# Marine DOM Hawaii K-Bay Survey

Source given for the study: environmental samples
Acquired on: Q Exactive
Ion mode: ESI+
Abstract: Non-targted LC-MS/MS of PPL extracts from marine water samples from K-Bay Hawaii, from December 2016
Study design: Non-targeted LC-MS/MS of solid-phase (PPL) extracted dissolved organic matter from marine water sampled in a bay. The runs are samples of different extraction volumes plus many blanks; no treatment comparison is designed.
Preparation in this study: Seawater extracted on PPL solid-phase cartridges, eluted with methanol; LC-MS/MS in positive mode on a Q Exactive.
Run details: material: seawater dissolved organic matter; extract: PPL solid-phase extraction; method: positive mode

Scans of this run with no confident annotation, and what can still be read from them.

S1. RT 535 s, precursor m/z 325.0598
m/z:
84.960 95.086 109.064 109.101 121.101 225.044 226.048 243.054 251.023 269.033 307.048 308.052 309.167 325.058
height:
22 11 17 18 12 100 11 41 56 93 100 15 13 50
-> Reads as metal adduct ion.

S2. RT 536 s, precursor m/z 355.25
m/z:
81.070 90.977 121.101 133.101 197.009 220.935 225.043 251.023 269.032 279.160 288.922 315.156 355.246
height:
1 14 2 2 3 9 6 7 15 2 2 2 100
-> Low-mass fragments fit 133.101 C10H13+, 121.101 C9H13+, 81.070 C6H9+.

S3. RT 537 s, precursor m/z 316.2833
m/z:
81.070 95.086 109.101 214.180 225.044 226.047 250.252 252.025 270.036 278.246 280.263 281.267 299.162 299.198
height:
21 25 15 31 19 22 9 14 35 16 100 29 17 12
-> Low-mass fragments fit 109.101 C8H13+, 95.086 C7H11+, 81.070 C6H9+.

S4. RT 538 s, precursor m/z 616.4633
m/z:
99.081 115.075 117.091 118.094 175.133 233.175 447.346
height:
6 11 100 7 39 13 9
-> Low-mass fragments fit 117.091 C6H13O2+, 115.075 C6H11O2+, 99.081 C6H11O+.

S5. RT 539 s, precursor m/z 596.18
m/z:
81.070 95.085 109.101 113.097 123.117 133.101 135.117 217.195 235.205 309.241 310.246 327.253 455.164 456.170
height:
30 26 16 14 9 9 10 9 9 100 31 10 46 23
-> Low-mass fragments fit 135.117 C10H15+, 133.101 C10H13+, 123.117 C9H15+, 113.097 C7H13O+, 109.101 C8H13+, 95.085 C7H11+, 81.070 C6H9+.

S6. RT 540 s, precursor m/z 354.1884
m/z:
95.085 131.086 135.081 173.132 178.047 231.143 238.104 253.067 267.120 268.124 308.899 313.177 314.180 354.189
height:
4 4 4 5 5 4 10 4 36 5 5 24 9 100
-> Low-mass fragments fit 173.132 C13H17+, 135.081 C9H11O+, 131.086 C10H11+, 95.085 C7H11+.

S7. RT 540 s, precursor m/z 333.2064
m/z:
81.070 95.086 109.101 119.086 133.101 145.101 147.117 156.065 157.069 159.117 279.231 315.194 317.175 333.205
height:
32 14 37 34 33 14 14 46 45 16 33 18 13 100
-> Low-mass fragments fit 159.117 C12H15+, 147.117 C11H15+, 145.101 C11H13+, 133.101 C10H13+, 119.086 C9H11+, 109.101 C8H13+, 95.086 C7H11+, 81.070 C6H9+.

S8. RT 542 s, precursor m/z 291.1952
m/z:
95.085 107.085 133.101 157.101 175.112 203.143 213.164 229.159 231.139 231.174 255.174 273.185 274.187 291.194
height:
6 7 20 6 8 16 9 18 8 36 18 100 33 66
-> Low-mass fragments fit 157.101 C12H13+, 133.101 C10H13+, 107.085 C8H11+, 95.085 C7H11+.

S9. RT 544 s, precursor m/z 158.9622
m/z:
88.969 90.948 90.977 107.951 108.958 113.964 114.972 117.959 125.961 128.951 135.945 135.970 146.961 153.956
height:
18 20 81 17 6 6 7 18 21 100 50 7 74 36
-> Reads as inorganic or metal-containing ion.

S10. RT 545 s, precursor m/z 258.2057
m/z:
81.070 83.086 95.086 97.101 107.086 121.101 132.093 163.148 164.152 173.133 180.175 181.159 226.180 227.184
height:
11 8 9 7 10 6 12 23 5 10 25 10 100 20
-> Low-mass fragments fit 97.101 C7H13+, 95.086 C7H11+, 83.086 C6H11+, 81.070 C6H9+.

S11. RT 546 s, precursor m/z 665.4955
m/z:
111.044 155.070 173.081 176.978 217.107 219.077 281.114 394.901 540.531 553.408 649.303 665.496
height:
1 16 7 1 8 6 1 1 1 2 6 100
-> Low-mass fragments fit 155.070 C8H11O3+, 111.044 C6H7O2+.

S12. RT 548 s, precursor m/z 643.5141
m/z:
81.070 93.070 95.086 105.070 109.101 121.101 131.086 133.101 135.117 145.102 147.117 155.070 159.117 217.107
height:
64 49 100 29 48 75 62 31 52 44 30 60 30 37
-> Low-mass fragments fit 159.117 C12H15+, 155.070 C8H11O3+, 147.117 C11H15+, 145.102 C11H13+, 135.117 C10H15+, 133.101 C10H13+, 131.086 C10H11+, 121.101 C9H13+, 109.101 C8H13+, 105.070 C8H9+, 95.086 C7H11+, 93.070 C7H9+, 81.070 C6H9+.

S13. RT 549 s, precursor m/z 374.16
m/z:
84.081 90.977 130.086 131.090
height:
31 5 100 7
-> Low-mass fragments fit 130.086 C6H12NO2+, 84.081 C5H10N+.

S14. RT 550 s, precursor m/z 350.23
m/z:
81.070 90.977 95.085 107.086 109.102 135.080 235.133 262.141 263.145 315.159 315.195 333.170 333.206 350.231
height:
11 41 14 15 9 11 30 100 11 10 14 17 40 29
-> Low-mass fragments fit 135.080 C9H11O+, 109.102 C8H13+, 107.086 C8H11+, 95.085 C7H11+, 81.070 C6H9+.

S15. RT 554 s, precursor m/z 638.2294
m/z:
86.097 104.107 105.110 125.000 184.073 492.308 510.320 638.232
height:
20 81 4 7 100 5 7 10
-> Low-mass fragments fit 104.107 C5H14NO+, 86.097 C5H12N+.

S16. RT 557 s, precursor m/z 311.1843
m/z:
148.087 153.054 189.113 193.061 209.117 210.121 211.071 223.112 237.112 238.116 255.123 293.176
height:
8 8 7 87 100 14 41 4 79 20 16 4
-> Low-mass fragments fit 153.054 C8H9O3+, 148.087 C8H10N3+.

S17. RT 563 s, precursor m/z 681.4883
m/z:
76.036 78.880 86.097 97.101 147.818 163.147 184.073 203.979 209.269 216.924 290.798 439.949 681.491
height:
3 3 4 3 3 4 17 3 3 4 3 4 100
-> Low-mass fragments fit 97.101 C7H13+, 86.097 C5H12N+.

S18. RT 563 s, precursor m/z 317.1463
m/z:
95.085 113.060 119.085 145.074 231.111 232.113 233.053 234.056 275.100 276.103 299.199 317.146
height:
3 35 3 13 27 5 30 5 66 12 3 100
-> Low-mass fragments fit 113.060 C6H9O2+, 95.085 C7H11+.

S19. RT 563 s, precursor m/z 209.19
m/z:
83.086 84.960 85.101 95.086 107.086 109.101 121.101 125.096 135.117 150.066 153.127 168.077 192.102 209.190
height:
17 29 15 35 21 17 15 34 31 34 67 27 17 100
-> Low-mass fragments fit 153.127 C10H17O+, 135.117 C10H15+, 125.096 C8H13O+, 121.101 C9H13+, 109.101 C8H13+, 107.086 C8H11+, 95.086 C7H11+, 85.101 C6H13+, 83.086 C6H11+.

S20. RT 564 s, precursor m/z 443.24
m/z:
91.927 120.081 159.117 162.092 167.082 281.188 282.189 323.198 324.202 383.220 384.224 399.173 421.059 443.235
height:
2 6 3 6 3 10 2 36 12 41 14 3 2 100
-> Low-mass fragments fit 167.082 C8H11N2O2+, 159.117 C12H15+, 120.081 C8H10N+.

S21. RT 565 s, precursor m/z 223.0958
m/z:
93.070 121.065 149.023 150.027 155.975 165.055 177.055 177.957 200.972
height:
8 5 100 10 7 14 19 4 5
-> Low-mass fragments fit 93.070 C7H9+.

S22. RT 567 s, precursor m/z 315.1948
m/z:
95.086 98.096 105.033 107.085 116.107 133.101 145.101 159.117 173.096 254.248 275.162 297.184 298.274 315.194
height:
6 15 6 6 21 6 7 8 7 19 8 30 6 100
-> Low-mass fragments fit 159.117 C12H15+, 145.101 C11H13+, 133.101 C10H13+, 116.107 C6H14NO+, 107.085 C8H11+, 98.096 C6H12N+, 95.086 C7H11+.

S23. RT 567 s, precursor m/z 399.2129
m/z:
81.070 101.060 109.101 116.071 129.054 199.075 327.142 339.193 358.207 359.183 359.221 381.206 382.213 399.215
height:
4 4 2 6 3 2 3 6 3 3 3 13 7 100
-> Low-mass fragments fit 116.071 C5H10NO2+, 109.101 C8H13+, 101.060 C5H9O2+, 81.070 C6H9+.

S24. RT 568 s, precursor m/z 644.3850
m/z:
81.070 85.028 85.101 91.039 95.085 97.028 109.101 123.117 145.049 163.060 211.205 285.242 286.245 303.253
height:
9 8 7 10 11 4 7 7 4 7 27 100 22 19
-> Low-mass fragments fit 163.060 C6H11O5+, 123.117 C9H15+, 109.101 C8H13+, 95.085 C7H11+, 91.039 C3H7O3+, 85.101 C6H13+, 85.028 C4H5O2+, 81.070 C6H9+.

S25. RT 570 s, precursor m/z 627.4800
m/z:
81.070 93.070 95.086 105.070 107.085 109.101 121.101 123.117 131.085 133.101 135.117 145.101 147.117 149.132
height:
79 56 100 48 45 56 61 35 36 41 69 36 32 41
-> Low-mass fragments fit 149.132 C11H17+, 147.117 C11H15+, 145.101 C11H13+, 135.117 C10H15+, 133.101 C10H13+, 131.085 C10H11+, 123.117 C9H15+, 121.101 C9H13+, 109.101 C8H13+, 107.085 C8H11+, 105.070 C8H9+, 95.086 C7H11+, 93.070 C7H9+, 81.070 C6H9+.

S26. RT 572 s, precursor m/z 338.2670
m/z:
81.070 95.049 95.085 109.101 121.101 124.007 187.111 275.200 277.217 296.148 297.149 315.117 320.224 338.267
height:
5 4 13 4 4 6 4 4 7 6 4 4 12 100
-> Low-mass fragments fit 121.101 C9H13+, 109.101 C8H13+, 95.085 C7H11+, 95.049 C6H7O+, 81.070 C6H9+.

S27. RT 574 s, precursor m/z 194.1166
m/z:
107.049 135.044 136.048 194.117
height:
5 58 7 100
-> Low-mass fragments fit 107.049 C7H7O+.

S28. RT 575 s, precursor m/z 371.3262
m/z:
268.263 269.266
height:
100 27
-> Unassigned.

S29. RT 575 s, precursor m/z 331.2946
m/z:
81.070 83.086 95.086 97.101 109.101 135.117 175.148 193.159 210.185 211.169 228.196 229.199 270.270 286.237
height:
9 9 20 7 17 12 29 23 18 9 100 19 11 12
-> Low-mass fragments fit 109.101 C8H13+, 97.101 C7H13+, 95.086 C7H11+, 83.086 C6H11+, 81.070 C6H9+.
